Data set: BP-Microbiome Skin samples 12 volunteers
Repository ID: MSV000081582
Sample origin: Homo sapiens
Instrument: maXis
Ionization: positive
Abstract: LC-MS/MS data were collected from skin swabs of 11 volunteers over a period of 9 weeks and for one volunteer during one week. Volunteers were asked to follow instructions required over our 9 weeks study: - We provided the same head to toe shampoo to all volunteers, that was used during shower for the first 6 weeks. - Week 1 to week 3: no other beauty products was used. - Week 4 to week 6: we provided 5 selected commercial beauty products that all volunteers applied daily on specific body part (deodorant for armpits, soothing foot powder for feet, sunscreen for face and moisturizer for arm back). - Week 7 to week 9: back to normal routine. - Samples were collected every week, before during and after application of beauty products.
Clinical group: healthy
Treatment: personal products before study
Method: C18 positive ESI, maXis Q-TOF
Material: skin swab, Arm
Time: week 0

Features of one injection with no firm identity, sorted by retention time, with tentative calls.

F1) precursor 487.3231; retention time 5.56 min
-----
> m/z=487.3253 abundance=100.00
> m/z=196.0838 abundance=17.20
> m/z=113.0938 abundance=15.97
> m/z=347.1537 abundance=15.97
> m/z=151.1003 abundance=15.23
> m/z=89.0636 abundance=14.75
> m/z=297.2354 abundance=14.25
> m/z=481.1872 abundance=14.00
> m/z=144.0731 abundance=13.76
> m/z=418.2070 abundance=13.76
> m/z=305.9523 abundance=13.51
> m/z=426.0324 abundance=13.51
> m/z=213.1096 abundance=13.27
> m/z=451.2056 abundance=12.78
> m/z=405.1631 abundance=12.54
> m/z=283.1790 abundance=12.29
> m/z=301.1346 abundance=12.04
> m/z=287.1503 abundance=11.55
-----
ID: Ion formula C24H48NaO8+; adduct and structure open. This ion alone may not settle the call. Much of the strong signal is not assigned to this ion.

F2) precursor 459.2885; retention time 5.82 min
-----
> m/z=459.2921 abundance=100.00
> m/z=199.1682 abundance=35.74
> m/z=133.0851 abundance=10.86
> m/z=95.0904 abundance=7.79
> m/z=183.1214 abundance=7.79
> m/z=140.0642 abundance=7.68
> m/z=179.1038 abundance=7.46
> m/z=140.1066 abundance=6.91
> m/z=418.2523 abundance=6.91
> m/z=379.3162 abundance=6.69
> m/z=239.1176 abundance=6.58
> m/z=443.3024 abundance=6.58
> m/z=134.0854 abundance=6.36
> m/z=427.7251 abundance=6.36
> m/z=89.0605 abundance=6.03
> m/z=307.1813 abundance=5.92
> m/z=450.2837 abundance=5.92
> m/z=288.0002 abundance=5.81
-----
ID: Tentative composition C22H44NaO8+. This ion alone may not settle the call.

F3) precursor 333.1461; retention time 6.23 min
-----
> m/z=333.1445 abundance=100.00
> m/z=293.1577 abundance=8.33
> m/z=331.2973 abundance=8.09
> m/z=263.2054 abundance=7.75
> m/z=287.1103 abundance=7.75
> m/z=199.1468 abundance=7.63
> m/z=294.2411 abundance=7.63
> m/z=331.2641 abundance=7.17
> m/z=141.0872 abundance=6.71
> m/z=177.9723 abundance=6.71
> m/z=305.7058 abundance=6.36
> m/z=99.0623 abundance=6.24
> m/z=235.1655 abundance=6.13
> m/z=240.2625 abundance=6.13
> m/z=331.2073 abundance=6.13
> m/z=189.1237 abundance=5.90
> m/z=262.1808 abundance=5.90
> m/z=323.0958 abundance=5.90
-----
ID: Ion formula C20H22NaO3+; adduct and structure open. This ion alone may not settle the call.

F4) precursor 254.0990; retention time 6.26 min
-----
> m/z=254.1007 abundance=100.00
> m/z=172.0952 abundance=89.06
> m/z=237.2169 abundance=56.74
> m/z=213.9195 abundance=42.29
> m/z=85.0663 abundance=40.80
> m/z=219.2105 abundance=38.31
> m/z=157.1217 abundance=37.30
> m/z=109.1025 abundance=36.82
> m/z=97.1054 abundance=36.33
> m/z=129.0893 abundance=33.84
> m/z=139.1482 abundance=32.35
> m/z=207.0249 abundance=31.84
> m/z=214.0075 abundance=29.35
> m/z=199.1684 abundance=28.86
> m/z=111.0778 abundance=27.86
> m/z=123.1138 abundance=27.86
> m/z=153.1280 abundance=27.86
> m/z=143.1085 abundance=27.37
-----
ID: Fragments with one fitting formula: 109.1025 C8H13+.

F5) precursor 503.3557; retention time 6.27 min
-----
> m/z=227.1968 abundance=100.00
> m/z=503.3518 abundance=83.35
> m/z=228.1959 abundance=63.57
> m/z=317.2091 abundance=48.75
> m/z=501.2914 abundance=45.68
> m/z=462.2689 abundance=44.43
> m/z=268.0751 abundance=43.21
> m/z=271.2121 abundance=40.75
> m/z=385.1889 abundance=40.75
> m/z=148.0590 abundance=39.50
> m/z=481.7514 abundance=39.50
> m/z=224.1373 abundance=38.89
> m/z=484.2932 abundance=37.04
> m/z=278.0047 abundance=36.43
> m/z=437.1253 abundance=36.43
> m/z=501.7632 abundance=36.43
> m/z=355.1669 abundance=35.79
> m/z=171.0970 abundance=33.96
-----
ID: Tentative composition C25H52NaO8+. This ion alone may not settle the call. Much of the strong signal is not assigned to this ion.

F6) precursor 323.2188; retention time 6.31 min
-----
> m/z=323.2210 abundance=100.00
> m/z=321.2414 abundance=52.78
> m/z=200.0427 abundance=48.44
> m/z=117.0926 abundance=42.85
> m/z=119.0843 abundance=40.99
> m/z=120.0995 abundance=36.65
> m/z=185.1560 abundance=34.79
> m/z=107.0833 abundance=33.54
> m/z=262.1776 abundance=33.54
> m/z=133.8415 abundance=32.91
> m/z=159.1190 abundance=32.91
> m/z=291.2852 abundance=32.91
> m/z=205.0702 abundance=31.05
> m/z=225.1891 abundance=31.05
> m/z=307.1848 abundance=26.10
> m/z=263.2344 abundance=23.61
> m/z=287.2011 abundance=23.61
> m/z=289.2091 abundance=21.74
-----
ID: Ion formula C17H32NaO4+; adduct and structure open. This ion alone may not settle the call. Much of the strong signal is not assigned to this ion.

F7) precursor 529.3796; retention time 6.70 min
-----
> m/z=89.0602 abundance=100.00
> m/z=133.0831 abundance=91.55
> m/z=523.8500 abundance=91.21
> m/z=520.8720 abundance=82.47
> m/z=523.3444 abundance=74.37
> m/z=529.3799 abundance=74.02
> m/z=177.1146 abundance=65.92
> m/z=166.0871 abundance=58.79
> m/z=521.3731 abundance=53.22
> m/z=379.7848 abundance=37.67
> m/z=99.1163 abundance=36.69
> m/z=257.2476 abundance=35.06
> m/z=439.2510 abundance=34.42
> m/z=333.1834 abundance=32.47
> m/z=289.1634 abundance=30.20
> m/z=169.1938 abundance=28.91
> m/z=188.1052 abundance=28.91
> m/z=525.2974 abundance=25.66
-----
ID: Fragments with one fitting formula: 169.1938 C12H25+, 99.1163 C7H15+, 89.0602 C4H9O2+.

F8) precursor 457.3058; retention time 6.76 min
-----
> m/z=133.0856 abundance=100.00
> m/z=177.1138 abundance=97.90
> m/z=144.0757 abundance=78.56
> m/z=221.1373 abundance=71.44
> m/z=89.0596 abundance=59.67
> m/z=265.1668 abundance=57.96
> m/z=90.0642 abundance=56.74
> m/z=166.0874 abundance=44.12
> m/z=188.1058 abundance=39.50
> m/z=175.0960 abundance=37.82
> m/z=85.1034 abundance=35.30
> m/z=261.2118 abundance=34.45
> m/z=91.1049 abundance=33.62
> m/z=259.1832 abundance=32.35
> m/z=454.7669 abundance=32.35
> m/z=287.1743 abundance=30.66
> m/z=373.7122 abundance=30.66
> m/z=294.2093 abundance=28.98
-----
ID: Fragments with one fitting formula: 89.0596 C4H9O2+.

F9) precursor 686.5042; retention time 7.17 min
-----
> m/z=255.2298 abundance=100.00 ann=C16H31O2+
> m/z=686.5063 abundance=43.63 ann=precursor
> m/z=256.2334 abundance=32.67
> m/z=283.2622 abundance=10.21 ann=C18H35O2+
> m/z=257.2329 abundance=7.73
> m/z=669.4875 abundance=7.15
> m/z=177.1100 abundance=6.71
> m/z=255.2857 abundance=5.69
> m/z=678.0682 abundance=5.54
> m/z=682.8909 abundance=5.47
> m/z=101.0387 abundance=5.03 ann=C8H5+
> m/z=134.0968 abundance=4.96
> m/z=283.1925 abundance=4.81
> m/z=106.0694 abundance=4.74
> m/z=330.2454 abundance=4.67 ann=C21H32NO2+
> m/z=133.0846 abundance=4.60 ann=C6H13O3+
> m/z=171.0007 abundance=4.60
> m/z=659.3823 abundance=4.52
-----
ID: Ion C34H72NO12+, likely [M+NH4]+ of C34H68O12; structure open. A better scan would help confirm this.
Structure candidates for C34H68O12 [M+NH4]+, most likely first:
CCCCCCCCCCCCCC(=O)OCCOCCOCCOCCOCCOCCOCCOCCOCCOCCO: 41%
other: 59%

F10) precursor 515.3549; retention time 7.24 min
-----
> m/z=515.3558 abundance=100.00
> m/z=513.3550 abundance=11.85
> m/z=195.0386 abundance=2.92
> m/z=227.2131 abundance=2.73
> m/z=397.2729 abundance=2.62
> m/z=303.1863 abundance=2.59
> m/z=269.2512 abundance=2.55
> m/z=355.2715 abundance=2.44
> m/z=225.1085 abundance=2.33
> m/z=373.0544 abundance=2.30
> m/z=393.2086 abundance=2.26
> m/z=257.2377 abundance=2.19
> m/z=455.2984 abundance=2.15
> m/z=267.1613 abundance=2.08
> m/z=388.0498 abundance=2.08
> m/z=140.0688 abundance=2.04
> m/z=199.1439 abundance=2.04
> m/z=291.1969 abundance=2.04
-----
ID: Ion formula C26H52NaO8+; adduct and structure open. This ion alone may not settle the call.

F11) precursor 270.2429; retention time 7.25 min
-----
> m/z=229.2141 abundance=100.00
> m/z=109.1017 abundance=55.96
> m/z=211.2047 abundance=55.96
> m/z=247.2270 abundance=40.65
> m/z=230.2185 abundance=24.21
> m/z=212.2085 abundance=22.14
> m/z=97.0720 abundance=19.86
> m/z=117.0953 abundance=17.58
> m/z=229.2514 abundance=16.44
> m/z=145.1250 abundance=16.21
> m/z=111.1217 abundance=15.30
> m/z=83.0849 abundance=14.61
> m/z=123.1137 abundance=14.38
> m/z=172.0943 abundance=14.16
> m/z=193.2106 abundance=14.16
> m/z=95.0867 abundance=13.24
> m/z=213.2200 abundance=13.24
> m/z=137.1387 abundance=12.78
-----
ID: Ion formula C16H32NO2+; adduct and structure open. Much of the strong signal is not assigned to this ion.

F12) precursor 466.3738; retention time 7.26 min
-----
> m/z=255.2314 abundance=100.00 ann=C16H31O2+
> m/z=449.3483 abundance=23.91 ann=C24H49O7+ (loss of NH3)
> m/z=256.2343 abundance=18.70
> m/z=450.3379 abundance=11.61 ann=C23H48NO7+ (loss of CH4)
> m/z=466.3698 abundance=9.16 ann=precursor
> m/z=386.2664 abundance=7.28
> m/z=463.2952 abundance=7.28
> m/z=221.1385 abundance=6.99
> m/z=349.8743 abundance=6.20
> m/z=297.0884 abundance=6.10
> m/z=400.2289 abundance=6.00
> m/z=386.2977 abundance=5.91
> m/z=187.0924 abundance=5.51
> m/z=353.3036 abundance=5.51 ann=C22H41O3+ (loss of C2H11NO4)
> m/z=439.1518 abundance=5.51
> m/z=240.0499 abundance=5.41
> m/z=433.3265 abundance=5.41
> m/z=261.1261 abundance=5.32
-----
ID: Tentative composition C24H52NO7+.

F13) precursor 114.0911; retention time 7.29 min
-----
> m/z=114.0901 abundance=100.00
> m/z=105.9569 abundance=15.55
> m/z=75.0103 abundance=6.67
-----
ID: Tentative composition C6H12NO+. A better scan would help confirm this.

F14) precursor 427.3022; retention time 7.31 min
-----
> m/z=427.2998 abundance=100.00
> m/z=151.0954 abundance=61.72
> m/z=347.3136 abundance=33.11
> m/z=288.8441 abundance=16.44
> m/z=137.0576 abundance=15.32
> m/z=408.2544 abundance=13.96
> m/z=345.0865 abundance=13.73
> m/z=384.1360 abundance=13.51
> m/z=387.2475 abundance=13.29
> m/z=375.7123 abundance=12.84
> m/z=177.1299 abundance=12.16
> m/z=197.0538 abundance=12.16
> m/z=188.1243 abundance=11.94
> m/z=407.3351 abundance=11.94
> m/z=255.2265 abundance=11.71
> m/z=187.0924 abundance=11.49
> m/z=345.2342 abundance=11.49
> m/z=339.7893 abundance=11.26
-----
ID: Tentative composition C22H44NaO6+. This ion alone may not settle the call.

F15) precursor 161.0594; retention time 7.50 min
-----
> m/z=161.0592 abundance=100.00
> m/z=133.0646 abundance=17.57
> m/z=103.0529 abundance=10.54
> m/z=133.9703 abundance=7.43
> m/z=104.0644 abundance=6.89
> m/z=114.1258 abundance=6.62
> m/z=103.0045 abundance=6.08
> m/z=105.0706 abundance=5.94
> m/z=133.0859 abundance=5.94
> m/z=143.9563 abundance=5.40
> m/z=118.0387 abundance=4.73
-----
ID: Ion formula C10H9O2+; adduct and structure open.
